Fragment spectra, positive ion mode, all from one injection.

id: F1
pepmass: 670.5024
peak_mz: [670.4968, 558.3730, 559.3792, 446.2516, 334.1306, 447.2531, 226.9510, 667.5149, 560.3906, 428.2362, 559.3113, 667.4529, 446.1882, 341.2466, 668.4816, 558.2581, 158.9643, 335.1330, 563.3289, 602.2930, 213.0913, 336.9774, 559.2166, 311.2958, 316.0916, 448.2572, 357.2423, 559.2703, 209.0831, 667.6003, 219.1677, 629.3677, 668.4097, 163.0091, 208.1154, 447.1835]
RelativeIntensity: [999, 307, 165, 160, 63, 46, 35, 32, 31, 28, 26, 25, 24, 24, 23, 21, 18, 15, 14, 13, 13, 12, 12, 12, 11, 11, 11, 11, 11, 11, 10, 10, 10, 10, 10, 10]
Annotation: Ion formula probably C39H69NNaO6+. Another ion of the same compound would help confirm this. (p = 0.58). RT = 560 s.
Fragment ions: 213.0913 = C14H13O2+ | 428.2362 = C23H35NNaO5+ | 446.2516 = C23H37NNaO6+ | 558.3730 = C31H53NNaO6+ | 670.4968 = C39H69NNaO6+ (precursor)

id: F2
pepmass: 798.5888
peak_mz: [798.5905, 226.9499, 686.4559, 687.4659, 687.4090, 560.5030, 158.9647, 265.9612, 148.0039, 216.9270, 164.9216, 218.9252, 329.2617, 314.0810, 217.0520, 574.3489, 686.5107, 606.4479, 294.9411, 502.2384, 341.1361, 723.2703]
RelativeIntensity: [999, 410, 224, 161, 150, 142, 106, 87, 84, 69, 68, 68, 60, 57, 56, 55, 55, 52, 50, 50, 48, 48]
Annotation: Ion formula probably C48H80NO8+. Another ion of the same compound would help confirm this. RT = 582 s

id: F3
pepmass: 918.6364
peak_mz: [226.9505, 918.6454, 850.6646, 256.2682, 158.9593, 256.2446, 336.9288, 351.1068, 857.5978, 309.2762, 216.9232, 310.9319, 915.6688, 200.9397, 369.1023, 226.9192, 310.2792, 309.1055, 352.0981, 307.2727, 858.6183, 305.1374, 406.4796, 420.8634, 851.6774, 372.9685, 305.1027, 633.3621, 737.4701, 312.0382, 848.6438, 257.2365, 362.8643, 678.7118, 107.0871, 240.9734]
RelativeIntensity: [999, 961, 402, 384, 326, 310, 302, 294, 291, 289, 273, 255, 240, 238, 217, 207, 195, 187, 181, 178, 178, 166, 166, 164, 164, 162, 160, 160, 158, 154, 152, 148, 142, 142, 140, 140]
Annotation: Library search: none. No formula scored well. Losses from the precursor: C2H4O2 to 858.6183. Fragments with one fitting formula: 107.0871 C8H11+. RT = 598 s

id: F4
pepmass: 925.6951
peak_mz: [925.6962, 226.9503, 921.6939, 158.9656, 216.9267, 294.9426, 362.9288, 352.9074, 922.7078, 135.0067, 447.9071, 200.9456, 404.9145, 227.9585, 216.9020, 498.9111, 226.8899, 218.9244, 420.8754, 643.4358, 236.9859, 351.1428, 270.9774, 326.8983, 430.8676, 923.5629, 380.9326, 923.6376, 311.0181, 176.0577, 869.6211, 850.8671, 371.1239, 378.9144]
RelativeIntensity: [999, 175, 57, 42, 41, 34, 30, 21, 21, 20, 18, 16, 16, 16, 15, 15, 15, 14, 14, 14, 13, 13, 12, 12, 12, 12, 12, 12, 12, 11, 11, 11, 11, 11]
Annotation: Ion formula probably C52H98N2O9P+. A better scan would help confirm this. RT = 601 s

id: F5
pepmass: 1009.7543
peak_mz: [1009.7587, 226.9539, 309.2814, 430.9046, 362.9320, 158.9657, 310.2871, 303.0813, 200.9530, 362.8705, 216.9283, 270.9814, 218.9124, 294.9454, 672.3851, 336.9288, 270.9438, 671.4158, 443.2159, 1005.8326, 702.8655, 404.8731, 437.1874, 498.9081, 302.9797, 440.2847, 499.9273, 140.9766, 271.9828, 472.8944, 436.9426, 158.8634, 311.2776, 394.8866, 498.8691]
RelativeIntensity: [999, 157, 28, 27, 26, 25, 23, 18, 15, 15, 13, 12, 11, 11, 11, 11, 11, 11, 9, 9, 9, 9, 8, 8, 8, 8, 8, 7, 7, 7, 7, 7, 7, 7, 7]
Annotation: Ion formula probably C56H106NaO13+. Another ion of the same compound would help confirm this. RT = 618 s

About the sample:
Source given for the study: animalia
MS platform: maXis
Preparation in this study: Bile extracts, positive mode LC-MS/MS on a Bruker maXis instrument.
Material: bile
Method: positive mode LC-MS/MS, maXis
Dataset: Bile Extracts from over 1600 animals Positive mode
Keywords: Bile Acids, Animals, Bile Salts
Accession: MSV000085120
